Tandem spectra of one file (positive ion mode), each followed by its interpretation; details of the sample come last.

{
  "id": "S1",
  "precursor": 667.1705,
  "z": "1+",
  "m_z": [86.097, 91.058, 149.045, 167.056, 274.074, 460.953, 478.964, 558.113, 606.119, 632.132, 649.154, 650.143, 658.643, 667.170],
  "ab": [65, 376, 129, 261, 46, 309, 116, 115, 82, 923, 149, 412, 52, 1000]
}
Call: Losses from the precursor: NH3 to 650.143, H2O + NH3 to 632.132. By mass alone: 86.097 C5H12N+. Formula: undetermined. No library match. RT 5.5 min.

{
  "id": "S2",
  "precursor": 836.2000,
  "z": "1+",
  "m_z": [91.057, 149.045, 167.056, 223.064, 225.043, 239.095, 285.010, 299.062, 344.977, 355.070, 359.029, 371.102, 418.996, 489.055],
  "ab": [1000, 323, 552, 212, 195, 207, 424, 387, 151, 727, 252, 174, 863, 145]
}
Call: Likely siloxane background ion. RT 6.0 min.

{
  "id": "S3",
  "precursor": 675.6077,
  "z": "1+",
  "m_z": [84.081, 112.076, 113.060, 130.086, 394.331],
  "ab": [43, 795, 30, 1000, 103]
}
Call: Best ion formula, uncertain: C42H79N2O4+. RT 6.9 min.
Assigned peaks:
m/z 394.331 C24H44NO3+
m/z 130.086 C6H12NO2+
m/z 112.076 C6H10NO+
m/z 84.081 C5H10N+
Chance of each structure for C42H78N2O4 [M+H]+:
2,6-bis[[(Z)-octadec-9-enoyl]amino]hexanoic acid, CCCCCCCCC=CCCCCCCCC(=O)NCCCCC(NC(=O)CCCCCCCC=CCCCCCCCC)C(=O)O 0.06
CCCCCCCCC=CCCCCCCCC(=O)NC(CCCCC(=O)O)NC(=O)CCCCCCCC=CCCCCCCCC (in silico) 0.04
other 0.90

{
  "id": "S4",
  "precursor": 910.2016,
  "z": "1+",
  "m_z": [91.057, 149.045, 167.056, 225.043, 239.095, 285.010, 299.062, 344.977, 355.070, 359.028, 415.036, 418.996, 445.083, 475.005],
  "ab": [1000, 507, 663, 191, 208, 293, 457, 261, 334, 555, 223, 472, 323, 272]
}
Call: Likely siloxane background ion. RT 7.2 min.

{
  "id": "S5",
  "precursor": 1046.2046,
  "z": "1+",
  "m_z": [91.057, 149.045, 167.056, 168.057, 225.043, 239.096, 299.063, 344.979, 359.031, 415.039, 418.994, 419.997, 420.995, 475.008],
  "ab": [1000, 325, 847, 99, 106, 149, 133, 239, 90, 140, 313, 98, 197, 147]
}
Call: Likely siloxane background ion. RT 7.5 min.

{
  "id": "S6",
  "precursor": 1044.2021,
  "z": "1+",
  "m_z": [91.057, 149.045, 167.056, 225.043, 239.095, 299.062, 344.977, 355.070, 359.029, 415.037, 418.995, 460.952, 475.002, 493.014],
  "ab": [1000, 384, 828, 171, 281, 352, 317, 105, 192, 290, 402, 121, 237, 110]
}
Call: Likely siloxane background ion. RT 7.5 min.

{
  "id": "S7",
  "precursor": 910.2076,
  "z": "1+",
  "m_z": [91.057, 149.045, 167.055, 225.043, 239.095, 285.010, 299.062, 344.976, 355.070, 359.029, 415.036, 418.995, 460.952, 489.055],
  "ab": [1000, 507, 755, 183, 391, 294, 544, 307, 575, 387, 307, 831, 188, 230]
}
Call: Likely siloxane background ion. RT 7.6 min.

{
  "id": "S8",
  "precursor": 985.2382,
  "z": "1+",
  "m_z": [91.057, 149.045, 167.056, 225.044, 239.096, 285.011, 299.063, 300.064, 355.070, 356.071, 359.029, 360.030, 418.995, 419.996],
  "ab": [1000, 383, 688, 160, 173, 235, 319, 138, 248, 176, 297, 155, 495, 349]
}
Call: Likely siloxane background ion. RT 7.7 min.

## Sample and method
Instrument: Q Exactive
Study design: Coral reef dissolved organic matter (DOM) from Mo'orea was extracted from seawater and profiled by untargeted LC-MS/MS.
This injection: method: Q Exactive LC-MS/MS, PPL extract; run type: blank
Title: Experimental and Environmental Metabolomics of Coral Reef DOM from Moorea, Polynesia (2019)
